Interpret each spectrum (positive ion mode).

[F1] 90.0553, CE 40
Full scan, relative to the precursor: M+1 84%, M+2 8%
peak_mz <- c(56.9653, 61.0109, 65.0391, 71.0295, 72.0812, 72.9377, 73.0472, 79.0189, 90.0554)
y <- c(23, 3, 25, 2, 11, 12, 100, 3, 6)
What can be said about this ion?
Likely siloxane background ion. Estimated probability 0.95. It comes off at 0.9 min.

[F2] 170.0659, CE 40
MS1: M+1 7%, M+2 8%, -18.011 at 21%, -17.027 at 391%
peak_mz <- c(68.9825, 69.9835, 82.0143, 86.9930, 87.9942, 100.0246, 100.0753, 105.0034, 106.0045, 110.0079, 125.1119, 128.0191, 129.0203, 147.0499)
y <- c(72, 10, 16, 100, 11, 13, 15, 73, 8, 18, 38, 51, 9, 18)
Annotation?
Probably not a sample metabolite as such: magnesium adduct ion, MgC6H12NO3+. Estimated probability 0.86. It comes off at 0.9 min.

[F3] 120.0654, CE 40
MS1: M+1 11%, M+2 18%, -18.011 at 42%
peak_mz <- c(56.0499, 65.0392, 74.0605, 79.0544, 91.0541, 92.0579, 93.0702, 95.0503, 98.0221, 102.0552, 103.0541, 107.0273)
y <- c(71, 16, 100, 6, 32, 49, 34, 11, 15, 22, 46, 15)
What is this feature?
[M+H]+ of C4H9NO3, probably threonine, CC(O)C(N)C(=O)O. It comes off at 0.9 min.

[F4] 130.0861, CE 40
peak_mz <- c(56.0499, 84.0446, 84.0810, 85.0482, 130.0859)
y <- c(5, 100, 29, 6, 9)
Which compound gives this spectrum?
[M+H]+ of C6H11NO2; best candidate, uncertain: Pipecolic acid, O=C(O)C1CCCCN1. Estimated probability 0.68. The spectrum may be mixed. It comes off at 0.9 min.
Fragment ions: 130.0859 precursor | 84.0810 C5H10N+ (CH2O2 lost) | 84.0446 C4H6NO+ (C2H6O lost) | 56.0499 C3H6N+ (C3H6O2 lost)
Ranked candidates for C6H11NO2 [M+H]+: Pipecolic acid, O=C(O)C1CCCCN1: 0.68 | something else: 0.32

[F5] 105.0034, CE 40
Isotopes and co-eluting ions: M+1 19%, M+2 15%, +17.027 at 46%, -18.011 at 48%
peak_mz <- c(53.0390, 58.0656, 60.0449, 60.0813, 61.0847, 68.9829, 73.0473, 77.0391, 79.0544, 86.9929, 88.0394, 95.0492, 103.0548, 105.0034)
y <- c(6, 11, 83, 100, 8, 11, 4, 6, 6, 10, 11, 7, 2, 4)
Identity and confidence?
Precursor loses H2O to 86.9929, 2 H2O to 68.9829. It comes off at 0.9 min.

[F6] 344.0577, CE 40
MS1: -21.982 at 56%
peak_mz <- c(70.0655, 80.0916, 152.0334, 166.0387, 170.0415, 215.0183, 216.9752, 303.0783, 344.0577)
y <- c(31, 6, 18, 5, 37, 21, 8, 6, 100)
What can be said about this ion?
C11H15NNaO10+; most likely C11H15NO10 as [M+Na]+. No structure assigned. This scan alone may not settle the call. Estimated probability 0.76. It comes off at 0.9 min.
Fragment ions: 344.0577 precursor | 215.0183 C8H7O7+ | 152.0334 C7H6NO3+ | 70.0655 C4H8N+
Ranked candidates for C11H15NO10 [M+Na]+: O=C(O)CCC(NC(=O)CC(O)(CC(=O)O)C(=O)O)C(=O)O: 0.12 | O=C(O)CCC(NC(=O)C(O)(CC(=O)O)CC(=O)O)C(=O)O: 0.06 | NC(CCC(=O)O)C(=O)OC(=O)CC(O)(CC(=O)O)C(=O)O: 0.03 | NC(CCC(=O)O)C(=O)OC(CC(=O)O)(CC(=O)O)C(=O)O: 0.03 | NC(CCC(=O)OC(CC(=O)O)(CC(=O)O)C(=O)O)C(=O)O: 0.03 | something else: 0.73

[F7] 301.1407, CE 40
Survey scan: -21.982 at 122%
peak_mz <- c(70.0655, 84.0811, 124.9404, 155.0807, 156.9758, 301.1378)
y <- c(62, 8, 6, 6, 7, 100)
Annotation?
Low-mass fragments fit 84.0811 C5H10N+, 70.0655 C4H8N+. It comes off at 0.9 min.

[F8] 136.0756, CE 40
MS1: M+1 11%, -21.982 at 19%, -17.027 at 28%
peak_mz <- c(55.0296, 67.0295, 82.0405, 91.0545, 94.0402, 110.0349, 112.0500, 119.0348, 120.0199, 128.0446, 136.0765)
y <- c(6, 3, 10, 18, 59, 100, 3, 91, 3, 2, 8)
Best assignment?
Composition C8H10NO+; not identified further. This scan alone may not settle the call. Much of the strong signal is not assigned to this ion. It comes off at 0.9 min.

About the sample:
Organism: Homo sapiens
Instrument: Thermo Orbitrap Exploris 120
Run details: material: whole blood; method: positive ion mode, C18; chromatography: Reversed phase; ACQUITY UPLC BEH C18 (100 x 2.1mm,1.7um)
Title: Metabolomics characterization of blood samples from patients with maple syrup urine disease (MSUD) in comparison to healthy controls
